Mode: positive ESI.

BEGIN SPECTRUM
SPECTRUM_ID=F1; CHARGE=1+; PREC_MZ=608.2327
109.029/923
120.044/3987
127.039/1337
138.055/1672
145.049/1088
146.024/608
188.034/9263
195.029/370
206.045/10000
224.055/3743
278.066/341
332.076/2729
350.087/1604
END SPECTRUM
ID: Ion formula probably C29H38NO13+. Elutes at 5.6 min.
Annotated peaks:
  350.087: C16H16NO8+
  332.076: C16H14NO7+
  224.055: C10H10NO5+
  206.045: C10H8NO4+
  188.034: C10H6NO3+
  145.049: C6H9O4+
  138.055: C7H8NO2+
  127.039: C6H7O3+
  120.044: C7H6NO+
  109.029: C6H5O2+
Chance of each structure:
  Matteuorienate B, Cc1c(O)c2c(c(C)c1OC1OC(COC(=O)CC(C)(O)CC(=O)O)C(O)C(O)C1O)OC(c1ccccc1)CC2=O as [M+NH4]+: 10%
  CC1(CCC(=O)Nc2c(O)ccc(C(=O)O)c2OC2OCC(O)C(O)C2O)C(=O)C=CC23CCC(C(O)C21)C(O)(CO)C3 as [M+H]+ (in silico): 4%
  something else: 86%

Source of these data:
Organism listed for the study: Viridiplantae
Instrument: Orbitrap Fusion
This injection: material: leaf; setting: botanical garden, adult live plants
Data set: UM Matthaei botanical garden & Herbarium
